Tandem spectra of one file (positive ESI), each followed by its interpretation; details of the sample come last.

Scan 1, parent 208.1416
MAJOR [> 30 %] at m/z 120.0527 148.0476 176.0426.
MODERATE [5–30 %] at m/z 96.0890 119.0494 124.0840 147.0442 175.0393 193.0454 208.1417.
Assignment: Ion formula C13H19O2+; adduct and structure open. What was isolated is the M+1 isotope of that ion. The spectrum may be mixed. Eluted at 3.3 min. Collision energy 30.

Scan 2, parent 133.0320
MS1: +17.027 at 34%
MAJOR [> 30 %] at m/z 69.0337 [C4H5O+ (CH4OS lost)].
MODERATE [5–30 %] at m/z 105.0371 [C4H9OS+ (CO lost)] 105.0701 133.0320 [C5H9O2S+ (precursor)].
Assignment: Best ion formula, uncertain: C5H9O2S+. Estimated probability 0.81. Eluted at 3.4 min. Collision energy 30.
Chance of each structure for C5H8O2S [M+H]+: methylsulfanyl 2-methylprop-2-enoate, C=C(C)C(=O)OSC (37%); something else (63%)

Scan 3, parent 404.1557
MAJOR [> 30 %] at m/z 85.0285 [C4H5O2+] 123.1170 [C9H15+] 189.1278 [C13H17O+] 207.0655 [C11H11O4+] 207.1383 [C13H19O2+] 225.0762 [C11H13O5+].
MODERATE [5–30 %] at m/z 147.1172 [C11H15+] 171.1171 [C13H15+] 175.0392 [C10H7O3+] 225.1484 [C13H21O3+].
Assignment: [M+NH4]+ of C17H22O10; a weak lead is Sinapic acid O-glucoside, COc1cc(C=CC(=O)O)cc(OC)c1OC1OC(CO)C(O)C(O)C1O or something close to it. Estimated probability 0.52. The spectrum may be mixed. Eluted at 3.4 min. Collision energy 30.
Chance of each structure for C17H22O10 [M+NH4]+: Sinapic acid O-glucoside, COc1cc(C=CC(=O)O)cc(OC)c1OC1OC(CO)C(O)C(O)C1O (25%); Sinapoylhexoside, COc1cc(C=CC(=O)OC2OC(CO)C(O)C(O)C2O)cc(OC)c1O (24%); something else (51%)

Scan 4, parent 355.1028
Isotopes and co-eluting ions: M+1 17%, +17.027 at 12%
MAJOR [> 30 %] at m/z 193.0498 [C10H9O4+].
Assignment: [M+H]+ of C16H18O9; a weak lead is Scopolin, COc1cc2ccc(=O)oc2cc1OC1OC(CO)C(O)C(O)C1O or something close to it. Likely class: Coumarins and derivatives. Estimated probability 0.50. Eluted at 3.4 min. Collision energy 30.
Chance of each structure for C16H18O9 [M+H]+: Scopolin, COc1cc2ccc(=O)oc2cc1OC1OC(CO)C(O)C(O)C1O (50%); Magnolioside, COc1cc2oc(=O)ccc2cc1OC1OC(CO)C(O)C(O)C1O (7%); something else (43%)

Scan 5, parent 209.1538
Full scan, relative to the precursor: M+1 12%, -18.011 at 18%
MAJOR [> 30 %] at m/z 55.0546 [C4H7+] 83.0493 [C5H7O+] 83.0856 [C6H11+] 109.0649 [C7H9O+] 109.1013 [C8H13+] 133.1013 [C10H13+ (C3H8O2 lost)] 151.1124 [C10H15O+ (C3H6O lost)] 167.1434 [C11H19O+ (C2H2O lost)] 177.0444 209.1549 [C13H21O2+ (precursor)].
Assignment: C13H21O2+; most likely C13H20O2 as [M+H]+. No structure assigned. Estimated probability 0.85. Eluted at 3.4 min. Collision energy 30.
Chance of each structure for C13H20O2 [M+H]+: 3,5,5-trimethyl-4-(3-oxobutyl)cyclohex-2-en-1-one, CC(=O)CCC1C(C)=CC(=O)CC1(C)C (8%); CC(=O)C=CC12OC1(C)CCCC2(C)C (3%); something else (89%)

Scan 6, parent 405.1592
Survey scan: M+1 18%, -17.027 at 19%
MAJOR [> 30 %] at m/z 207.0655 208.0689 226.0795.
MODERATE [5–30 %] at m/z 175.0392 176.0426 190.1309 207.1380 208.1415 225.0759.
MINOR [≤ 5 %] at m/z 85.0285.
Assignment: Ion formula C17H26NO10+; adduct and structure open. What was isolated is the M+1 isotope of that ion. Eluted at 3.3 min. Collision energy 30.

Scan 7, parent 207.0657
MAJOR [> 30 %] at m/z 95.0857 119.0493 [C8H7O+ (C3H4O3 lost)] 123.0806 [C8H11O+ (C3O3 lost)] 147.0443 [C9H7O2+ (C2H4O2 lost)] 175.0392 [C10H7O3+ (CH4O lost)] 207.0656 [C11H11O4+ (precursor)].
MODERATE [5–30 %] at m/z 91.0544 [C7H7+] 149.0963 189.1275 192.0420 [C10H8O4+•].
Assignment: Likely Sinapic acid, COc1cc(C=CC(=O)O)cc(OC)c1O or a close isomer (C11H12O5, [M+H-H2O]+). Likely class: Cinnamic acids and derivatives. Estimated probability 0.90. The spectrum may be mixed. Eluted at 3.4 min. Collision energy 30.
Chance of each structure for C11H12O5 [M+H-H2O]+: Sinapic acid, COc1cc(C=CC(=O)O)cc(OC)c1O (40%); something else (60%)

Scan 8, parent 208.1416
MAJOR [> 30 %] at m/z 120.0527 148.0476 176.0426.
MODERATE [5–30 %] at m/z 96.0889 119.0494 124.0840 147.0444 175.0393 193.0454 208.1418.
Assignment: Ion formula C13H19O2+; adduct and structure open. What was isolated is the M+1 isotope of that ion. The spectrum may be mixed. Eluted at 3.4 min. Collision energy 30.

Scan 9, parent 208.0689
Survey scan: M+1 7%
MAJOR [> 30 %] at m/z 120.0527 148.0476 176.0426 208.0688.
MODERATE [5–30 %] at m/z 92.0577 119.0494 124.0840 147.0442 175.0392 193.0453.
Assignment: Ion formula C11H11O4+; adduct and structure open. What was isolated is the M+1 isotope of that ion. Eluted at 3.3 min. Collision energy 30.

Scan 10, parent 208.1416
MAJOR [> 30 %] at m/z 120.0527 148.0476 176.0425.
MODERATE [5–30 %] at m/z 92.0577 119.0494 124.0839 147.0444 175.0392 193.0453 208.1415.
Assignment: Ion formula C13H19O2+; adduct and structure open. What was isolated is the M+1 isotope of that ion. The spectrum may be mixed. Eluted at 3.3 min. Collision energy 30.

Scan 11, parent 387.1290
MAJOR [> 30 %] at m/z 95.0857 [C7H11+] 135.1170 [C10H15+] 149.0963 [C10H13O+] 161.1327 [C12H17+] 189.1277 [C13H17O+] 207.0655 [C11H11O4+] 207.1382 [C13H19O2+] 225.0723.
MODERATE [5–30 %] at m/z 123.0805 [C8H11O+] 225.1487 [C13H21O3+].
Assignment: [M+H]+ of C17H22O10; a weak lead is Sinapoylhexoside, COc1cc(C=CC(=O)OC2OC(CO)C(O)C(O)C2O)cc(OC)c1O or something close to it. Estimated probability 0.62. The spectrum may be mixed. Eluted at 3.3 min. Collision energy 30.
Chance of each structure for C17H22O10 [M+H]+: Sinapoylhexoside, COc1cc(C=CC(=O)OC2OC(CO)C(O)C(O)C2O)cc(OC)c1O (23%); Sinapic acid O-glucoside, COc1cc(C=CC(=O)O)cc(OC)c1OC1OC(CO)C(O)C(O)C1O (5%); something else (72%)

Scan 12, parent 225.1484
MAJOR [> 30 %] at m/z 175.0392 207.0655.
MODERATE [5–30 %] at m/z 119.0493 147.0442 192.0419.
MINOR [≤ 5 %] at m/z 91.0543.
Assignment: Ion formula C13H21O3+; adduct and structure open. A better scan would help confirm this. Much of the strong signal is not assigned to this ion. The spectrum may be mixed. Eluted at 3.3 min. Collision energy 30.

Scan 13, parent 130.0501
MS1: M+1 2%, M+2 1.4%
MAJOR [> 30 %] at m/z 84.0445 [C4H6NO+ (CH2O2 lost)].
MODERATE [5–30 %] at m/z 130.0502 [C5H8NO3+ (precursor)].
Assignment: C5H8NO3+; most likely C5H7NO3 as [M+H]+. No structure assigned. Estimated probability 0.71. Eluted at 3.3 min. Collision energy 30.
Chance of each structure for C5H7NO3 [M+H]+: Pyroglutamic acid, O=C1CCC(C(=O)O)N1 (30%); 2-methylidene-1,3-oxazolidine-4-carboxylic acid, C=C1NC(C(=O)O)CO1 (4%); 6-oxa-1-azabicyclo[3.1.0]hexane-2-carboxylic acid, O=C(O)C1CCC2ON21 (3%); something else (63%)

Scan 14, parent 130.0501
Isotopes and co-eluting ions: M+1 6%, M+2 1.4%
MAJOR [> 30 %] at m/z 84.0446 [C4H6NO+ (CH2O2 lost)].
MODERATE [5–30 %] at m/z 130.0501 [C5H8NO3+ (precursor)].
Assignment: C5H8NO3+; most likely C5H7NO3 as [M+H]+. No structure assigned. Estimated probability 0.78. Eluted at 3.4 min. Collision energy 30.
Chance of each structure for C5H7NO3 [M+H]+: Pyroglutamic acid, O=C1CCC(C(=O)O)N1 (36%); (3-methyl-4-oxoazetidin-2-yl) formate, CC1C(=O)NC1OC=O (5%); something else (59%)

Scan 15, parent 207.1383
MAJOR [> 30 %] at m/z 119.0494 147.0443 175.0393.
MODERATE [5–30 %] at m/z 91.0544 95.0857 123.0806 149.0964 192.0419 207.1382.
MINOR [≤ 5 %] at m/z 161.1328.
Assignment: Best ion formula, uncertain: C13H19O2+. Much of the strong signal is not assigned to this ion. The spectrum may be mixed. Eluted at 3.3 min. Collision energy 30.

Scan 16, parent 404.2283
MAJOR [> 30 %] at m/z 207.0655 [C11H11O4+] 225.0759.
MODERATE [5–30 %] at m/z 175.0393 [C10H7O3+] 189.1277 [C13H17O+] 207.1381 [C13H19O2+].
Assignment: C19H34NO8+; most likely C19H30O8 as [M+NH4]+. No structure assigned. Estimated probability 0.89. The spectrum may be mixed. Eluted at 3.3 min. Collision energy 30.

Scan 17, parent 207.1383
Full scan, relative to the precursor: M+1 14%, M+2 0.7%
MAJOR [> 30 %] at m/z 95.0857 [C7H11+] 119.0493 [C8H7O+ (C5H12O lost)] 123.0806 [C8H11O+ (C5H8O lost)] 147.0442 175.0392 207.1382 [C13H19O2+ (precursor)].
MODERATE [5–30 %] at m/z 149.0963 [C10H13O+ (C3H6O lost)] 161.1327 [C12H17+ (CH2O2 lost)] 189.1277 [C13H17O+ (H2O lost)] 192.0418.
Assignment: Ion formula C13H19O2+; adduct and structure open. A better scan would help confirm this. Estimated probability 0.90. Eluted at 3.4 min. Collision energy 30.

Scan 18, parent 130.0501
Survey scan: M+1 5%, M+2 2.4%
MAJOR [> 30 %] at m/z 84.0446 [C4H6NO+ (CH2O2 lost)].
MODERATE [5–30 %] at m/z 130.0502 [C5H8NO3+ (precursor)].
Assignment: Ion formula C5H8NO3+; adduct and structure open. A better scan would help confirm this. Estimated probability 0.98. Eluted at 3.3 min. Collision energy 30.
Chance of each structure for C5H7NO3 [M+H]+: Pyroglutamic acid, O=C1CCC(C(=O)O)N1 (27%); 2-methylidene-1,3-oxazolidine-4-carboxylic acid, C=C1NC(C(=O)O)CO1 (3%); 6-oxa-1-azabicyclo[3.1.0]hexane-2-carboxylic acid, O=C(O)C1CCC2ON21 (3%); something else (67%)

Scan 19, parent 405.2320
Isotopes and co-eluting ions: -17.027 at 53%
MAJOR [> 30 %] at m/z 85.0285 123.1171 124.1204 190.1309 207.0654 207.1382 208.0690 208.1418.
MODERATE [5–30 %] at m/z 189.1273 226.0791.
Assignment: Ion formula C19H34NO8+; adduct and structure open. What was isolated is the M+1 isotope of that ion. Eluted at 3.4 min. Collision energy 30.

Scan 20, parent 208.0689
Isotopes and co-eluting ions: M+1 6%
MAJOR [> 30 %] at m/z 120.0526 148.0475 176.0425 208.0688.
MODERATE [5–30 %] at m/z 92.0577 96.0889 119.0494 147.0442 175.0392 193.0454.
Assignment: Ion formula C11H11O4+; adduct and structure open. What was isolated is the M+1 isotope of that ion. Eluted at 3.3 min. Collision energy 30.

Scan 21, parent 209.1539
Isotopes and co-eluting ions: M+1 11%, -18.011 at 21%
MAJOR [> 30 %] at m/z 55.0546 [C4H7+] 83.0493 [C5H7O+] 83.0857 [C6H11+] 109.0649 [C7H9O+] 109.1014 [C8H13+] 133.1013 [C10H13+ (C3H8O2 lost)] 151.1121 [C10H15O+ (C3H6O lost)] 167.1433 [C11H19O+ (C2H2O lost)] 177.0445 209.1542 [C13H21O2+ (precursor)].
Assignment: C13H21O2+; most likely C13H20O2 as [M+H]+. No structure assigned. Estimated probability 0.85. Eluted at 3.4 min. Collision energy 30.
Chance of each structure for C13H20O2 [M+H]+: 3,5,5-trimethyl-4-(3-oxobutyl)cyclohex-2-en-1-one, CC(=O)CCC1C(C)=CC(=O)CC1(C)C (8%); CC(=O)C=CC12OC1(C)CCCC2(C)C (3%); something else (89%)

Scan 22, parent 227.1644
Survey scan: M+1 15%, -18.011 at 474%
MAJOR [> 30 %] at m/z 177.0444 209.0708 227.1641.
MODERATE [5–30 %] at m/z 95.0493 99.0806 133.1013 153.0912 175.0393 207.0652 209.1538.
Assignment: C13H23O3+; most likely C13H22O3 as [M+H]+. No structure assigned. Eluted at 3.3 min. Collision energy 30.

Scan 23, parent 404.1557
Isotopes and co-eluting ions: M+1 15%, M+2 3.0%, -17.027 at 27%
MAJOR [> 30 %] at m/z 207.0655 [C11H11O4+] 225.0760 [C11H13O5+].
MODERATE [5–30 %] at m/z 175.0392 [C10H7O3+] 189.1277 [C13H17O+] 207.1380 [C13H19O2+].
MINOR [≤ 5 %] at m/z 171.1169 [C13H15+].
Assignment: [M+NH4]+ of C17H22O10; a weak lead is Sinapic acid O-glucoside, COc1cc(C=CC(=O)O)cc(OC)c1OC1OC(CO)C(O)C(O)C1O or something close to it. Likely class: Organooxygen compounds. Estimated probability 0.52. Eluted at 3.3 min. Collision energy 30.
Chance of each structure for C17H22O10 [M+NH4]+: Sinapic acid O-glucoside, COc1cc(C=CC(=O)O)cc(OC)c1OC1OC(CO)C(O)C(O)C1O (38%); Sinapoylhexoside, COc1cc(C=CC(=O)OC2OC(CO)C(O)C(O)C2O)cc(OC)c1O (38%); something else (24%)

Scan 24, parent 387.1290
MAJOR [> 30 %] at m/z 95.0857 [C7H11+] 123.0807 [C8H11O+] 135.1170 [C10H15+] 149.0963 [C10H13O+] 161.1328 [C12H17+] 189.1277 [C13H17O+] 207.0656 [C11H11O4+] 207.1383 [C13H19O2+] 225.0723.
MODERATE [5–30 %] at m/z 224.0682 [C11H12O5+•].
Assignment: [M+H]+ of C17H22O10; a weak lead is Sinapoylhexoside, COc1cc(C=CC(=O)OC2OC(CO)C(O)C(O)C2O)cc(OC)c1O or something close to it. Estimated probability 0.57. The spectrum may be mixed. Eluted at 3.2 min. Collision energy 30.

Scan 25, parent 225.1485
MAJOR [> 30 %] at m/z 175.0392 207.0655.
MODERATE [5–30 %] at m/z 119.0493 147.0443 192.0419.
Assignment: Best ion formula, uncertain: C13H21O3+. This ion alone may not settle the call. Much of the strong signal is not assigned to this ion. The spectrum may be mixed. Eluted at 3.3 min. Collision energy 30.

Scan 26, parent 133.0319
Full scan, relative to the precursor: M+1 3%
MAJOR [> 30 %] at m/z 69.0337 [C4H5O+ (CH4OS lost)].
MODERATE [5–30 %] at m/z 105.0371 [C4H9OS+ (CO lost)] 105.0700 133.0319 [C5H9O2S+ (precursor)].
Assignment: Best ion formula, uncertain: C5H9O2S+. Estimated probability 0.81. Eluted at 3.2 min. Collision energy 30.
Chance of each structure for C5H8O2S [M+H]+: methylsulfanyl 2-methylprop-2-enoate, C=C(C)C(=O)OSC (37%); something else (63%)

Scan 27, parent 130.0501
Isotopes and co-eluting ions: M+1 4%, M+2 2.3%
MAJOR [> 30 %] at m/z 84.0446 [C4H6NO+ (CH2O2 lost)].
MODERATE [5–30 %] at m/z 130.0502 [C5H8NO3+ (precursor)].
Assignment: Ion formula C5H8NO3+; adduct and structure open. A better scan would help confirm this. Estimated probability 0.98. Eluted at 3.4 min. Collision energy 30.
Chance of each structure for C5H7NO3 [M+H]+: Pyroglutamic acid, O=C1CCC(C(=O)O)N1 (32%); (3-methyl-4-oxoazetidin-2-yl) formate, CC1C(=O)NC1OC=O (5%); something else (63%)

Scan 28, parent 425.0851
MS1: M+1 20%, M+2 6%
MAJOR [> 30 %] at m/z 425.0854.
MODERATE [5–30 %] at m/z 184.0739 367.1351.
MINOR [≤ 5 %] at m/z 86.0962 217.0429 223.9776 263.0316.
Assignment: Mass differences fit C6H10O5 to 263.0316. Fragments with one fitting formula: 86.0962 C5H12N+. Eluted at 3.4 min. Collision energy 30.

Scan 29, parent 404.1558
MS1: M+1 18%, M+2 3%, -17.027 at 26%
MAJOR [> 30 %] at m/z 207.0655 [C11H11O4+] 225.0760 [C11H13O5+].
MODERATE [5–30 %] at m/z 175.0392 [C10H7O3+] 189.1275 [C13H17O+] 207.1381 [C13H19O2+].
MINOR [≤ 5 %] at m/z 171.1171 [C13H15+].
Assignment: [M+NH4]+ of C17H22O10; a weak lead is Sinapic acid O-glucoside, COc1cc(C=CC(=O)O)cc(OC)c1OC1OC(CO)C(O)C(O)C1O or something close to it. Likely class: Organooxygen compounds. Estimated probability 0.52. Eluted at 3.3 min. Collision energy 30.
Chance of each structure for C17H22O10 [M+NH4]+: Sinapic acid O-glucoside, COc1cc(C=CC(=O)O)cc(OC)c1OC1OC(CO)C(O)C(O)C1O (38%); Sinapoylhexoside, COc1cc(C=CC(=O)OC2OC(CO)C(O)C(O)C2O)cc(OC)c1O (38%); something else (24%)

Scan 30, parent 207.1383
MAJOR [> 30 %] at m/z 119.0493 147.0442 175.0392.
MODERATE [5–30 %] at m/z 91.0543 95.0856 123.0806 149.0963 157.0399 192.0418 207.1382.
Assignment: Best ion formula, uncertain: C13H19O2+. Much of the strong signal is not assigned to this ion. The spectrum may be mixed. Eluted at 3.3 min. Collision energy 30.

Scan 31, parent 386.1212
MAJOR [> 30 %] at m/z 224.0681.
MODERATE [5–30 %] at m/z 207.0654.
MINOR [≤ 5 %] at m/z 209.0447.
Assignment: Mass differences fit C6H10O5 to 224.0681. Ranked ion formulas (unconfirmed): C13H25NO10P+ (score 0.62, explains 100%); C18H21NNaO7+ (score 0.34, explains 100%). Assuming C13H25NO10P+: assigned ions: 224.0681 C7H15NO5P+, 209.0447 C10H9O5+, 207.0654 C11H11O4+. Eluted at 3.4 min. Collision energy 30.

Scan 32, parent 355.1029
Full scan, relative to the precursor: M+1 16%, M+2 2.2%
MAJOR [> 30 %] at m/z 193.0498 [C10H9O4+].
Assignment: Likely Scopolin, COc1cc2ccc(=O)oc2cc1OC1OC(CO)C(O)C(O)C1O or a close isomer (C16H18O9, [M+H]+). Likely class: Coumarins and derivatives. Estimated probability 0.70. Eluted at 3.3 min. Collision energy 30.
Chance of each structure for C16H18O9 [M+H]+: Scopolin, COc1cc2ccc(=O)oc2cc1OC1OC(CO)C(O)C(O)C1O (70%); Magnolioside, COc1cc2oc(=O)ccc2cc1OC1OC(CO)C(O)C(O)C1O (4%); something else (26%)

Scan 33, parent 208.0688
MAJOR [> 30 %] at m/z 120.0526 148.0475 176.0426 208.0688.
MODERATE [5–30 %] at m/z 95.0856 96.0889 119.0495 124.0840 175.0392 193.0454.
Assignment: Ion formula C11H11O4+; adduct and structure open. What was isolated is the M+1 isotope of that ion. The spectrum may be mixed. Eluted at 3.4 min. Collision energy 30.

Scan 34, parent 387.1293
MAJOR [> 30 %] at m/z 95.0857 [C7H11+] 123.0806 [C8H11O+] 135.1171 [C10H15+] 149.0963 [C10H13O+] 161.1326 [C12H17+] 189.1277 [C13H17O+] 207.0655 [C11H11O4+] 207.1382 [C13H19O2+] 224.0684 [C11H12O5+•] 225.0723.
Assignment: [M+H]+ of C17H22O10; a weak lead is Sinapoylhexoside, COc1cc(C=CC(=O)OC2OC(CO)C(O)C(O)C2O)cc(OC)c1O or something close to it. Estimated probability 0.57. The spectrum may be mixed. Eluted at 3.4 min. Collision energy 30.

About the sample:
Organism: Arabidopsis thaliana
Acquired on: Thermo Q Exactive HF hybrid Orbitrap
Material: plant tissue
Method: HILIC amide, positive mode
Title: Arabidopsis Nit1 knockout metabolomics
